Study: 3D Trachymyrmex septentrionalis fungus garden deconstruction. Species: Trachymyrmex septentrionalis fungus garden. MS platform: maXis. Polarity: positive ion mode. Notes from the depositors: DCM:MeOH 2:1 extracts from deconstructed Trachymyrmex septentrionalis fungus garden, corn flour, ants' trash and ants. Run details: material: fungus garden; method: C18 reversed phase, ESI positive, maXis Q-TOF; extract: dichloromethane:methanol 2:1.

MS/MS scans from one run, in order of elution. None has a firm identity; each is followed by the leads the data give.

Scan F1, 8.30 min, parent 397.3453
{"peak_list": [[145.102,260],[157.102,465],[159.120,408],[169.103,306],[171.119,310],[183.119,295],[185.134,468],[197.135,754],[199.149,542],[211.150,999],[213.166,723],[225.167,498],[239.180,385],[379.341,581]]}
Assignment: The ion is C28H45O+.

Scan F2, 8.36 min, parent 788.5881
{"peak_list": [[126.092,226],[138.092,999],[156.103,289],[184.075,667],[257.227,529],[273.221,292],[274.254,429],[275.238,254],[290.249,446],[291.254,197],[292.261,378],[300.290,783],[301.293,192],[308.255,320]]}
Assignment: By mass alone: 138.092 C8H12NO+. Formula: undetermined. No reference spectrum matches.

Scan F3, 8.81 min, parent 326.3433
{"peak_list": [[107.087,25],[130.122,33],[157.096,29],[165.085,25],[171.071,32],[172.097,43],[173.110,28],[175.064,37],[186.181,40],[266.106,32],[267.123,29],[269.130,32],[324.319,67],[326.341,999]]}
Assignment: Tentative composition C21H44NO+. A better scan would help confirm this.

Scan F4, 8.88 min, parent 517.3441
{"peak_list": [[147.115,135],[149.062,183],[204.099,171],[235.053,108,"C12H12O3P+"],[251.046,524,"C12H12O4P+"],[253.048,135],[307.110,999,"C16H20O4P+"],[308.116,129],[363.172,786,"C20H28O4P+"],[364.176,166],[456.382,206],[457.383,104],[515.398,135],[515.443,376]]}
Assignment: C31H50O4P+; most likely C31H49O4P as [M+H]+. No structure assigned. A better scan would help confirm this.
Ranked candidates for C31H49O4P [M+H]+: CC(C)OP(=O)(Oc1ccc(C(C)(C)C)cc1C(C)(C)C)Oc1ccc(C(C)(C)C)cc1C(C)(C)C (in silico) 0.13 | CCCOP(=O)(Oc1ccc(C(C)(C)C)cc1C(C)(C)C)Oc1ccc(C(C)(C)C)cc1C(C)(C)C (in silico) 0.06 | something else 0.81

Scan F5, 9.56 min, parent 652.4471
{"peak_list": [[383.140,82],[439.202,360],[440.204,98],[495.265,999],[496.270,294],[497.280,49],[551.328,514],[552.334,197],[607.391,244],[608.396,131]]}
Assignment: Mass differences fit C2H7N to 607.391. Ranked ion formulas (unconfirmed): C33H66NO9S+, score 0.09. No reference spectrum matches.

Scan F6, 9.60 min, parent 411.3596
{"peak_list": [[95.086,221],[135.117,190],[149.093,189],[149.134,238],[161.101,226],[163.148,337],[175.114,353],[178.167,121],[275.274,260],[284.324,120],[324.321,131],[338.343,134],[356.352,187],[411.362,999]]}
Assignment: Tentative composition C29H47O+. A better scan would help confirm this.

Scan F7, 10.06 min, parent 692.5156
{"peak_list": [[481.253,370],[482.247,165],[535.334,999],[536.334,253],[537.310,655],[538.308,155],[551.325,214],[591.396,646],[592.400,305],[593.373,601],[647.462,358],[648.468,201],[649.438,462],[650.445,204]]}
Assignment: Mass differences fit C2H7N to 647.462. Formula: undetermined. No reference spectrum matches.

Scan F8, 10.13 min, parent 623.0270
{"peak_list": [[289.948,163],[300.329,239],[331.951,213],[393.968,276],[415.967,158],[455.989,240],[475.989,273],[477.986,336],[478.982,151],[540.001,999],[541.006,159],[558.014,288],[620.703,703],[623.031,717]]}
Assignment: Reads as inorganic or metal-containing ion. A better scan would help confirm this.
